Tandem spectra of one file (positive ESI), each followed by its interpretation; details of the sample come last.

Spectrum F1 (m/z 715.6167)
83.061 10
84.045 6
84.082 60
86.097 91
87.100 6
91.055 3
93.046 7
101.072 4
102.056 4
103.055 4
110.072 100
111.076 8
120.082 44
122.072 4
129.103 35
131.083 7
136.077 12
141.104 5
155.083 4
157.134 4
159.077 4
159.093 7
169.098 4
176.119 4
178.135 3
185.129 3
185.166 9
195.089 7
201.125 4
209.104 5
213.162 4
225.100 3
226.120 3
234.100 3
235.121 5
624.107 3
No confident formula. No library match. Retention time: 1709 s.

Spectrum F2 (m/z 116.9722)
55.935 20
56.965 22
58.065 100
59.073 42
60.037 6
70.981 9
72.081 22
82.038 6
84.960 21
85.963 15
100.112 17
No confident formula. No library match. Retention time: 1760 s.

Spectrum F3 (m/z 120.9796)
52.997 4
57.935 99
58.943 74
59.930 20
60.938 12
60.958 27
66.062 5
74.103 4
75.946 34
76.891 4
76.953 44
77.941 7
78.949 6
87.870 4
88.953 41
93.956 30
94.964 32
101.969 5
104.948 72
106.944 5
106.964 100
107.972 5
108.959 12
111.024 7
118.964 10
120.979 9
Reads as inorganic or metal-containing ion. Confidence 0.80. Retention time: 1883 s.

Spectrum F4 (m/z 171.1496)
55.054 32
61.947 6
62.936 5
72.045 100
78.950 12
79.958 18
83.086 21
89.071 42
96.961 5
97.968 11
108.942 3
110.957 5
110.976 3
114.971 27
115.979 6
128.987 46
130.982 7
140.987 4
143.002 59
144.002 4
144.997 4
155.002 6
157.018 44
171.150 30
Likely formula C9H18N2O ([M+H]+, ion C9H19N2O+). Retention time: 1277 s.

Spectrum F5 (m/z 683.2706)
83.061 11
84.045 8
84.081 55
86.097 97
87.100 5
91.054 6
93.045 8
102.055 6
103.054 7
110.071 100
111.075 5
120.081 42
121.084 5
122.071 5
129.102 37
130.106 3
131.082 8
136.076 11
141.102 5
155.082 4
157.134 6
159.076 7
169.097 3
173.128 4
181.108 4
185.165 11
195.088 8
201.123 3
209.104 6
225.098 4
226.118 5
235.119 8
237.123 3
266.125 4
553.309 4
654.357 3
No confident formula. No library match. Retention time: 1707 s.

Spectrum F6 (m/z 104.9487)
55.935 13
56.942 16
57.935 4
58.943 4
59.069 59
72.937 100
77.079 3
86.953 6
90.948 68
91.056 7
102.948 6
Reads as inorganic or metal-containing ion. Confidence 0.80. Retention time: 2038 s.

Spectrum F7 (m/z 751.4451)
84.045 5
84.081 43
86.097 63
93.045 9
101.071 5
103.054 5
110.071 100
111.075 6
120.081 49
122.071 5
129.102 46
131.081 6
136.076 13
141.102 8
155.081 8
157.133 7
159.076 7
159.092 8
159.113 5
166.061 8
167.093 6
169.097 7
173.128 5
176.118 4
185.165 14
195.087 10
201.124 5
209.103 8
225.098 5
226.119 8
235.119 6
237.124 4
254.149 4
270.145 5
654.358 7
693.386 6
No confident formula. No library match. Retention time: 1709 s.

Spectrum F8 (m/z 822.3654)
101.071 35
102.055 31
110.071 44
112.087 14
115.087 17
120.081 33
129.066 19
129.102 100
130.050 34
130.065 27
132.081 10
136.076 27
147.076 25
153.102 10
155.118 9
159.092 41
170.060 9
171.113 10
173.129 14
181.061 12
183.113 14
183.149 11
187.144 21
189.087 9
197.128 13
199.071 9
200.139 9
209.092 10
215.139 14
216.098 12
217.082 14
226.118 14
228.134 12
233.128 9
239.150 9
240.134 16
No confident formula. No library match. Retention time: 1731 s.

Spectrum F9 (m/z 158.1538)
55.937 5
57.070 37 C4H9+
72.029 5
84.058 4
84.960 17
102.092 69 C5H12NO+
102.857 4
115.008 5
158.154 100 C9H20NO+ precursor
Likely formula C9H19NO ([M+H]+, ion C9H20NO+). This scan alone may not settle the call. Confidence 0.85. Retention time: 1733 s.
Chance of each structure for C9H19NO [M+H]+: N,N-dibutylformamide, CCCCN(C=O)CCCC (0.36); N-tert-butyl-2,2-dimethylpropanamide, CC(C)(C)NC(=O)C(C)(C)C (0.07); something else (0.57)

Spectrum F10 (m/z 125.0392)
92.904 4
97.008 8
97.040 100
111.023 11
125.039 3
Probably not a sample metabolite as such: aluminium adduct ion, AlC2H10O4+. Confidence 0.53. Retention time: 1602 s.

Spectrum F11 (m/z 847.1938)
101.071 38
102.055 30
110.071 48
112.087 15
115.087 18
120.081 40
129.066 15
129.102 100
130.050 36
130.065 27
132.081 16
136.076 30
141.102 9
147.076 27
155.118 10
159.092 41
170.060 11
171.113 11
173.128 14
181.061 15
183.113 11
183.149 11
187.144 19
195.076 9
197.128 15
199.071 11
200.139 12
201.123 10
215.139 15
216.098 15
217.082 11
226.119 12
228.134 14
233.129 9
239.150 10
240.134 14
No confident formula. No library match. Retention time: 1731 s.

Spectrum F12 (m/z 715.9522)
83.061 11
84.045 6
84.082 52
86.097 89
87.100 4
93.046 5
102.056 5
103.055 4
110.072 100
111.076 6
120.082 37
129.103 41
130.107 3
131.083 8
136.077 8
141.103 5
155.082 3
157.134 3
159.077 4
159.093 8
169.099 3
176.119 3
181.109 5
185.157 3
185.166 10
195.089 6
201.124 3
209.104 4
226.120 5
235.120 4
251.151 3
No confident formula. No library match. Retention time: 1712 s.

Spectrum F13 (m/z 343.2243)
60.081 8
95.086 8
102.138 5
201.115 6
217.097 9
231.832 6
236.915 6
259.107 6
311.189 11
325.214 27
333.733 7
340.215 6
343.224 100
Mass differences fit H2O to 325.214. No confident formula. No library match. Retention time: 1821 s.

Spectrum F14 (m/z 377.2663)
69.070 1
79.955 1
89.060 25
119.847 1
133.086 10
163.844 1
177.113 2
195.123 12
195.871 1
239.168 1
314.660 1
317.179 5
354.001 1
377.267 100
Formula candidates: C18H37N2O6+ 0.11. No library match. Retention time: 1872 s.

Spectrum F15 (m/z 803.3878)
101.071 40 C4H9N2O+
102.055 39 C4H8NO2+
110.071 47 C5H8N3+
112.087 18 C5H10N3+
115.087 21 C5H11N2O+
120.081 41 C8H10N+
129.066 21 C5H9N2O2+
129.102 100 C6H13N2O+
130.050 40 C5H8NO3+
130.065 28 C9H8N+
132.081 12 C9H10N+
136.076 29 C8H10NO+
147.076 25 C5H11N2O3+
159.092 47 C10H11N2+
171.076 9 C7H11N2O3+
171.113 11 C8H15N2O2+
173.128 14 C8H17N2O2+
181.061 11 C8H9N2O3+
181.097 9 C9H13N2O2+
183.113 11 C9H15N2O2+
183.149 15 C10H19N2O+
187.144 24 C9H19N2O2+
189.087 10 C7H13N2O4+
197.128 18 C10H17N2O2+
199.071 11 C8H11N2O4+
200.139 10 C9H18N3O2+
201.123 12 C9H17N2O3+
215.139 9 C10H19N2O3+
216.098 13 C8H14N3O4+
217.082 16 C8H13N2O5+
218.113 10 C8H16N3O4+
226.119 19 C10H16N3O3+
228.134 10 C10H18N3O3+
233.129 9 C13H17N2O2+
240.134 11 C11H18N3O3+
245.077 10 C9H13N2O6+
Best ion formula, uncertain: C44H51N8O7+. Confidence 0.52. Retention time: 1731 s.

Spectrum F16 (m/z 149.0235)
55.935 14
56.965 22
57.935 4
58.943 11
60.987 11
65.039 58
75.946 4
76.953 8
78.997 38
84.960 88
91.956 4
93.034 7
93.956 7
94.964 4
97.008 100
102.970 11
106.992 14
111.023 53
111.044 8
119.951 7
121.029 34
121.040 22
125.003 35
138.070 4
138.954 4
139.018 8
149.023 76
Best ion formula, uncertain: C8H5O3+. Some main peaks are unassigned, so the spectrum may be mixed. Retention time: 198 s.

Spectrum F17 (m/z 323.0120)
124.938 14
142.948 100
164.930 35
Reads as inorganic or metal-containing ion. Confidence 0.80. Retention time: 92 s.

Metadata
Sample origin: Mus musculus
Instrument: Orbitrap ID-X
Preparation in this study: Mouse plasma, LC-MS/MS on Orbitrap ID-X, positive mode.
Treatment: Daboia russelii venom
Method: positive mode, Orbitrap ID-X
Material: plasma
Time: 1 h
Data set: Snake Metabolomics bothrops Daboia
Accession: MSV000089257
